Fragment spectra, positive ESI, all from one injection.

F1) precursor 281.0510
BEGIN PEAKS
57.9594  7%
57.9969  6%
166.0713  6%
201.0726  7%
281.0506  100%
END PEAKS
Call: Tentative composition C20H10P+. May be an in-source fragment. Elutes at 4.5 min. Energy setting: 21.

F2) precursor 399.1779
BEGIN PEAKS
54.9512  21%
56.9411  22%
57.0699  75% "C4H9+"
80.9481  32%
93.9082  24%
101.0961  34% "C6H13O+"
135.0686  25%
199.0732  100% "C8H16KO3+"
226.1964  22%
259.2567  26%
278.8750  22%
299.1614  89% "C14H28KO4+"
399.1781  97% "precursor"
END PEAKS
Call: Likely Tributyl citrate, CCCCOC(=O)CC(O)(CC(=O)OCCCC)C(=O)OCCCC or a close isomer (C18H32O7, [M+K]+). Another ion of the same compound would help confirm this. The spectrum may be mixed. Elutes at 3.4 min. Energy setting: 21.

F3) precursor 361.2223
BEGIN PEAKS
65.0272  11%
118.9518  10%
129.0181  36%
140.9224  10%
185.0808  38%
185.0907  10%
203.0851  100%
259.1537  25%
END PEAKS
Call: Composition C18H33O7+; not identified further. This scan alone may not settle the call. The spectrum may be mixed. Elutes at 4.1 min. Energy setting: 21.

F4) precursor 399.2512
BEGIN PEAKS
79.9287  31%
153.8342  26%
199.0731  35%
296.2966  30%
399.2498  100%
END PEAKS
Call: Tentatively Tri(butoxyethyl)phosphate, CCCCOCCOP(=O)(OCCOCCCC)OCCOCCCC (C18H39O7P, [M+H]+). Elutes at 4.4 min. Energy setting: 21.

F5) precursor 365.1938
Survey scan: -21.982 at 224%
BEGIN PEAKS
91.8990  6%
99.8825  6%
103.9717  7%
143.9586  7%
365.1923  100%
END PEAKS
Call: Composition C18H30NaO6+; not identified further. Another ion of the same compound would help confirm this. Elutes at 4.6 min. Energy setting: 21.

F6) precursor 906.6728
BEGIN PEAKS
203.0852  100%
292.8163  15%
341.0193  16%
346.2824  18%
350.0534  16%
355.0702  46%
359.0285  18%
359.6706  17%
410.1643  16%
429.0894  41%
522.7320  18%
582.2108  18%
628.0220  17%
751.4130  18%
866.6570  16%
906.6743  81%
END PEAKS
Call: Tentative composition C45H96NO16+. The call may need more than this one scan. The spectrum may be mixed. Elutes at 3.6 min. Energy setting: 21.

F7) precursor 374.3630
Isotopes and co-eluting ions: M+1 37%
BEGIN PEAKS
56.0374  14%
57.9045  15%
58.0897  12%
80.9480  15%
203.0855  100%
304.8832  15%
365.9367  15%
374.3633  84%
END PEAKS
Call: Formula candidates: C22H48NO3+ 0.15. Elutes at 3.7 min. Energy setting: 21.

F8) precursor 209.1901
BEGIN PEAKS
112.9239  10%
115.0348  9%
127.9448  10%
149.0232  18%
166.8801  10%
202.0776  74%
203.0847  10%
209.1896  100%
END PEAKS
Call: Tentative composition C14H25O+. Another ion of the same compound would help confirm this. The spectrum may be mixed. Elutes at 3.4 min. Energy setting: 21.

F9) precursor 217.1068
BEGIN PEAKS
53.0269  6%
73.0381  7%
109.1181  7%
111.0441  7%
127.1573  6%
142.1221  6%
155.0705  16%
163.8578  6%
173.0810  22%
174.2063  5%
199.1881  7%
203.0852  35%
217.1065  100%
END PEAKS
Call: Tentative composition C10H17O5+. This scan alone may not settle the call. Elutes at 4.0 min. Energy setting: 21.

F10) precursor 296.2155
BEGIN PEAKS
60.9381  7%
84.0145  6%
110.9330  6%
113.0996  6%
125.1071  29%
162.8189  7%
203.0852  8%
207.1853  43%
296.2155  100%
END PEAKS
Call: Formula candidates: C16H30N3S+ 0.38. Elutes at 3.5 min. Energy setting: 21.

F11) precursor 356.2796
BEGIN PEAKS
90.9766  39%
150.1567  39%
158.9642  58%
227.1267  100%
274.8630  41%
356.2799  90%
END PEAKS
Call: Tentative composition C20H38NO4+. Elutes at 3.6 min. Energy setting: 21.

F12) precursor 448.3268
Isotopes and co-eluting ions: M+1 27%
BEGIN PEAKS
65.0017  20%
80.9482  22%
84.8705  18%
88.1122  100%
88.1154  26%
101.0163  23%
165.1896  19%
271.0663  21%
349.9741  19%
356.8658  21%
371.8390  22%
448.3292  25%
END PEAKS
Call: Formula candidates: C23H46NO7+ 0.19. Elutes at 3.4 min. Energy setting: 21.

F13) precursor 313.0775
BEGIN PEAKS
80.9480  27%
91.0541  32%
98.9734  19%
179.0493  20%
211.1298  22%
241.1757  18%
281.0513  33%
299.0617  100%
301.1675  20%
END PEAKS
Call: Precursor loses CH4O to 281.0513. The spectrum may be mixed. Elutes at 3.4 min. Energy setting: 21.

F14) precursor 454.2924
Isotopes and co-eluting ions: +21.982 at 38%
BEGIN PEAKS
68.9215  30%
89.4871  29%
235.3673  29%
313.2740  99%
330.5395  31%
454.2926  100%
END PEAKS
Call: Composition C21H45NO7P+; not identified further. This scan alone may not settle the call. Elutes at 4.8 min. Energy setting: 21.

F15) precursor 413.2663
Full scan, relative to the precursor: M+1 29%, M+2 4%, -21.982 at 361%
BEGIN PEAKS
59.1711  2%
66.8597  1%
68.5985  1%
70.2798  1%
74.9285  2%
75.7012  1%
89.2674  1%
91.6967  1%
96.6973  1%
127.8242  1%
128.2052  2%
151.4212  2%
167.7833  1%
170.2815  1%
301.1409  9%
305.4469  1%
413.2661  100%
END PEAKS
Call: Composition C24H38NaO4+; not identified further. This scan alone may not settle the call. Elutes at 4.0 min. Energy setting: 21.

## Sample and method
Species: Homo sapiens; human cytomegalovirus
Instrument: Thermo Orbitrap Exploris 240
Treatment: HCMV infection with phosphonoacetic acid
Dose: 100 ug/mL
Time: 72 hours post infection
Material: cultured primary fibroblast cells
Method: positive mode, reversed phase C18
Strain: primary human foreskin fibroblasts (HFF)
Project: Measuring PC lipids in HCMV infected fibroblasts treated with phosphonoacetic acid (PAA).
